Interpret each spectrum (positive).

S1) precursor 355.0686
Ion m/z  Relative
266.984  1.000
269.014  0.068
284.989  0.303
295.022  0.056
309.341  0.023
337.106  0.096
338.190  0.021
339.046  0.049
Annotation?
Likely siloxane background ion. This scan alone may not settle the call. (p = 0.93). It comes off at 13.6 min.

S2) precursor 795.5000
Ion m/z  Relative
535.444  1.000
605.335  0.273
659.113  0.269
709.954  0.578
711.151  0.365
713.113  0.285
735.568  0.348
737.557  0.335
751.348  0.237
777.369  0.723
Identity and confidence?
The ion is C40H76O13P+. This ion alone may not settle the call. Much of the strong signal is not assigned to this ion. It comes off at 13.7 min.

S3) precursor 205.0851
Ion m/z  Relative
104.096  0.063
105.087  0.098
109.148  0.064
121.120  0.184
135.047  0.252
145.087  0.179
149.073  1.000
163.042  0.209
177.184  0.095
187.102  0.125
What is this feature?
Tentative composition C12H13O3+. This scan alone may not settle the call. Much of the strong signal is not assigned to this ion. It comes off at 13.9 min.

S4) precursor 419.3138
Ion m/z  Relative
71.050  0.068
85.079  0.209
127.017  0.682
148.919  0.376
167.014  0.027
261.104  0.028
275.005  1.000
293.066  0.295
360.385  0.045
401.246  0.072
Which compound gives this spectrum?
The ion is C26H43O4+. This scan alone may not settle the call. Much of the strong signal is not assigned to this ion. It comes off at 13.9 min.

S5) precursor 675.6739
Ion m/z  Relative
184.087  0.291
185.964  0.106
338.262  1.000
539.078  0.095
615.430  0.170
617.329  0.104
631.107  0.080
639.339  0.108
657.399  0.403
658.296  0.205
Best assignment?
The ion is C44H87N2O2+. This scan alone may not settle the call. It comes off at 14.0 min.

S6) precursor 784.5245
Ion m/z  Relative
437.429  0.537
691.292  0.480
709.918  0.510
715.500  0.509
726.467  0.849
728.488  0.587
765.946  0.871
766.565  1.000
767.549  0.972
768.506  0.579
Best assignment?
Tentative composition C48H70N3O6+. This ion alone may not settle the call. It comes off at 14.1 min.

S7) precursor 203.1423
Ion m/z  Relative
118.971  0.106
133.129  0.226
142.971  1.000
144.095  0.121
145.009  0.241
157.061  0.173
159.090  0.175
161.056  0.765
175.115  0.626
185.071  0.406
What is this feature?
Tentative composition C14H19O+. This scan alone may not settle the call. Much of the strong signal is not assigned to this ion. It comes off at 14.1 min.

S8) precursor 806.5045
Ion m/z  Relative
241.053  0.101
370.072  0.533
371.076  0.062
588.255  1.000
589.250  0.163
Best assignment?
Tentative composition C48H69N3NaO6+. This scan alone may not settle the call. Much of the strong signal is not assigned to this ion. It comes off at 14.2 min.

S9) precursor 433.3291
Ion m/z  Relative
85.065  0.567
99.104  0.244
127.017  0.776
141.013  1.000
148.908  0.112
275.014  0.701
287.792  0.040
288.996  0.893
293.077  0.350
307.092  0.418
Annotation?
Tentative composition C27H45O4+. This scan alone may not settle the call. Much of the strong signal is not assigned to this ion. It comes off at 14.3 min.

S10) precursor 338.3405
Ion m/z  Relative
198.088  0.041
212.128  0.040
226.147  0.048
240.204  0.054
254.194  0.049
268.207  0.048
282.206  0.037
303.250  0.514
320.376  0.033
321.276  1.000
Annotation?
Tentative composition C22H44NO+. This scan alone may not settle the call. Much of the strong signal is not assigned to this ion. It comes off at 14.3 min.

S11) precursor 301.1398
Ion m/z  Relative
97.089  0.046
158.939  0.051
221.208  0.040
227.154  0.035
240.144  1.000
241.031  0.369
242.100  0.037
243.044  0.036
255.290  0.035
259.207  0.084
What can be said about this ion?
Tentative composition C16H22NaO4+. This ion alone may not settle the call. It comes off at 14.4 min.

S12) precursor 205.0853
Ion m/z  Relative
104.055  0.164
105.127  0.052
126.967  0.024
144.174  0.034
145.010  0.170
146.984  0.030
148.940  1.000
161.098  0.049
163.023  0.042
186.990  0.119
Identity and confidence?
The ion is C12H13O3+. This scan alone may not settle the call. Much of the strong signal is not assigned to this ion. It comes off at 14.6 min.

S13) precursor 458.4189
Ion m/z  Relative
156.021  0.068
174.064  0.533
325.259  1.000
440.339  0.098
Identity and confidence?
The ion is C27H56NO4+. This scan alone may not settle the call. Much of the strong signal is not assigned to this ion. It comes off at 14.6 min.

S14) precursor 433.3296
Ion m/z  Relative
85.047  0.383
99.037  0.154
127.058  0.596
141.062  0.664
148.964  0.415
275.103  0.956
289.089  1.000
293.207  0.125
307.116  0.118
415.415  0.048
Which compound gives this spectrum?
The ion is C27H45O4+. This scan alone may not settle the call. Much of the strong signal is not assigned to this ion. It comes off at 14.9 min.

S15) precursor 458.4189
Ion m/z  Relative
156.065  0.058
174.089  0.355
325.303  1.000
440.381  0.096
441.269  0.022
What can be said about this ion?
Tentative composition C27H56NO4+. This scan alone may not settle the call. Much of the strong signal is not assigned to this ion. It comes off at 15.0 min.

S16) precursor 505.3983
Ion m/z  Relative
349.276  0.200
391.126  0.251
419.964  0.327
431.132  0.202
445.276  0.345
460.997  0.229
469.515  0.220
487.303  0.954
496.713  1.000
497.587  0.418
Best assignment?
Tentative composition C30H53N2O4+. This scan alone may not settle the call. Much of the strong signal is not assigned to this ion. It comes off at 15.0 min.

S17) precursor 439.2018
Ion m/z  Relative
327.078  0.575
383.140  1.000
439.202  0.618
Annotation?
Ion C26H32O4P+, likely [M+H]+ of C26H31O4P; structure open. (p = 0.78). It comes off at 15.0 min.
Structure candidates for C26H31O4P [M+H]+, most likely first: bis(4-tert-butylphenyl) phenyl phosphate, CC(C)(C)c1ccc(OP(=O)(Oc2ccccc2)Oc2ccc(C(C)(C)C)cc2)cc1 (0.30); bis(2-tert-butylphenyl) phenyl phosphate, CC(C)(C)c1ccccc1OP(=O)(Oc1ccccc1)Oc1ccccc1C(C)(C)C (0.12); (2,4-ditert-butylphenyl) diphenyl phosphate, CC(C)(C)c1ccc(OP(=O)(Oc2ccccc2)Oc2ccccc2)c(C(C)(C)C)c1 (0.03); other (0.55)
Peak formulas, by exact mass: 327.078 C18H16O4P+; 383.140 C22H24O4P+ loss of C4H8; 439.202 C26H32O4P+ precursor

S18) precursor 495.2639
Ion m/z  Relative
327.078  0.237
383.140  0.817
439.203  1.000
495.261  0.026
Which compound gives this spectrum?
[M+H]+ of C30H39O4P; best candidate, uncertain: tris(4-tert-butylphenyl) phosphate, CC(C)(C)c1ccc(OP(=O)(Oc2ccc(C(C)(C)C)cc2)Oc2ccc(C(C)(C)C)cc2)cc1. Likely class: Organic phosphoric acids and derivatives. (p = 0.53). It comes off at 15.1 min.
Structure candidates for C30H39O4P [M+H]+, most likely first: tris(4-tert-butylphenyl) phosphate, CC(C)(C)c1ccc(OP(=O)(Oc2ccc(C(C)(C)C)cc2)Oc2ccc(C(C)(C)C)cc2)cc1 (0.53); Tris(tert-butylphenyl) phosphate, CC(C)(C)c1ccccc1OP(=O)(Oc1ccccc1C(C)(C)C)Oc1ccccc1C(C)(C)C (0.09); tris[4-(2-methylpropyl)phenyl] phosphate, CC(C)Cc1ccc(OP(=O)(Oc2ccc(CC(C)C)cc2)Oc2ccc(CC(C)C)cc2)cc1 (0.06); other (0.32)
Peak formulas, by exact mass: 327.078 C18H16O4P+; 383.140 C22H24O4P+; 439.203 C26H32O4P+ loss of C4H8; 495.261 C30H40O4P+ precursor

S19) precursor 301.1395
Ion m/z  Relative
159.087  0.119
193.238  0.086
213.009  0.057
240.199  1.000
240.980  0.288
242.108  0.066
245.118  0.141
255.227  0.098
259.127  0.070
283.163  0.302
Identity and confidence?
The ion is C16H22NaO4+. This ion alone may not settle the call. It comes off at 15.1 min.

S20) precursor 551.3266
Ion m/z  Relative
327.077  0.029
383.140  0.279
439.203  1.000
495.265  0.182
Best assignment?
[M+H]+ of C34H47O4P; best candidate, uncertain: bis(2,4-ditert-butylphenyl) phenyl phosphate, CC(C)(C)c1ccc(OP(=O)(Oc2ccccc2)Oc2ccc(C(C)(C)C)cc2C(C)(C)C)c(C(C)(C)C)c1. Likely class: Organic phosphoric acids and derivatives. (p = 0.55). It comes off at 15.2 min.
Structure candidates for C34H47O4P [M+H]+, most likely first: bis(2,4-ditert-butylphenyl) phenyl phosphate, CC(C)(C)c1ccc(OP(=O)(Oc2ccccc2)Oc2ccc(C(C)(C)C)cc2C(C)(C)C)c(C(C)(C)C)c1 (0.55); other (0.45)
Peak formulas, by exact mass: 383.140 C22H24O4P+; 439.203 C26H32O4P+; 495.265 C30H40O4P+ loss of C4H8

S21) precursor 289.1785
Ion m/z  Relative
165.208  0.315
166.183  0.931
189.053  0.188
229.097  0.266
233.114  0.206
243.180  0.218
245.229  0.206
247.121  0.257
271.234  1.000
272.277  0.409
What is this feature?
Tentative composition C18H25O3+. This scan alone may not settle the call. Much of the strong signal is not assigned to this ion. It comes off at 15.3 min.

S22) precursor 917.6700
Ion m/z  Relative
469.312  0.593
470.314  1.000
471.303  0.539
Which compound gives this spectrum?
Tentative composition C56H92NaO8+. What was isolated is the M+2 isotope of that ion. (p = 0.59). It comes off at 15.4 min.

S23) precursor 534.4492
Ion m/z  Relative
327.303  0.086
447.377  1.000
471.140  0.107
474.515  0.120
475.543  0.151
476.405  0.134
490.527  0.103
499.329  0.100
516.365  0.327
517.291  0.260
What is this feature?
Tentative composition C33H60NO4+. This scan alone may not settle the call. Much of the strong signal is not assigned to this ion. It comes off at 15.4 min.

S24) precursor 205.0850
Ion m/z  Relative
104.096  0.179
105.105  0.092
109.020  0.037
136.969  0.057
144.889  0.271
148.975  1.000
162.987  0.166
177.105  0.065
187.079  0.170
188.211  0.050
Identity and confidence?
Tentative composition C12H13O3+. This scan alone may not settle the call. Much of the strong signal is not assigned to this ion. It comes off at 15.5 min.

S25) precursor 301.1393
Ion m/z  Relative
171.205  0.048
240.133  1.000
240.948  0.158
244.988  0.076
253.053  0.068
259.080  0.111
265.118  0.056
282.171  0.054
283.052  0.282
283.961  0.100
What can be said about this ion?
Tentative composition C16H22NaO4+. This ion alone may not settle the call. It comes off at 15.6 min.

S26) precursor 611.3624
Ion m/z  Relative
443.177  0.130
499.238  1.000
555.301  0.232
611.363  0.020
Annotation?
Tentative composition C40H52O3P+. Likely class: Benzene and substituted derivatives. (p = 0.66). It comes off at 15.7 min.
Structure candidates for C40H51O3P [M+H]+, most likely first: CC(C)(C)c1ccc(OP(Oc2ccc(-c3ccccc3)cc2)Oc2ccc(C(C)(C)C)cc2C(C)(C)C)c(C(C)(C)C)c1 (in silico) (0.10); other (0.90)
Peak formulas, by exact mass: 443.177 C28H28O3P+; 499.238 C32H36O3P+; 555.301 C36H44O3P+ loss of C4H8; 611.363 C40H52O3P+ precursor

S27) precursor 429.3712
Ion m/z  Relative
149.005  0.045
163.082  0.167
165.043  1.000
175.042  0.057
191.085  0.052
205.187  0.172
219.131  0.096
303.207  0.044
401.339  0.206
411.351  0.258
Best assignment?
The ion is C29H49O2+. This scan alone may not settle the call. Much of the strong signal is not assigned to this ion. It comes off at 15.8 min.

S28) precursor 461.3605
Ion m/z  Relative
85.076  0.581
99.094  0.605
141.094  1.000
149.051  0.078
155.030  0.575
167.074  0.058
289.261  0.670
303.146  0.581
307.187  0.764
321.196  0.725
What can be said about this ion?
The ion is C29H49O4+. This scan alone may not settle the call. Much of the strong signal is not assigned to this ion. It comes off at 16.0 min.

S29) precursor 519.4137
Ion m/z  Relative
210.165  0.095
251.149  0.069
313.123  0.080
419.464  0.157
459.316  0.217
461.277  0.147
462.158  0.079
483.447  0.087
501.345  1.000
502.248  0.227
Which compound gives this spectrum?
Tentative composition C31H55N2O4+. This scan alone may not settle the call. Much of the strong signal is not assigned to this ion. It comes off at 16.0 min.

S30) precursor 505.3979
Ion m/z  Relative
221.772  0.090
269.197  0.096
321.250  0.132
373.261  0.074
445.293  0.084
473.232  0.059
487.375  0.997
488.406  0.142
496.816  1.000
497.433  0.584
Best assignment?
Tentative composition C30H53N2O4+. This scan alone may not settle the call. Much of the strong signal is not assigned to this ion. It comes off at 16.0 min.

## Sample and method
MS platform: LTQ Velos ETD
Study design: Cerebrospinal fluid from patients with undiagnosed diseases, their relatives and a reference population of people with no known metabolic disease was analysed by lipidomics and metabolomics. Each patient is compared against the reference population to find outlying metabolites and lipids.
Run type: pooled QC
Method: LC-MS/MS lipidomics, positive mode
Data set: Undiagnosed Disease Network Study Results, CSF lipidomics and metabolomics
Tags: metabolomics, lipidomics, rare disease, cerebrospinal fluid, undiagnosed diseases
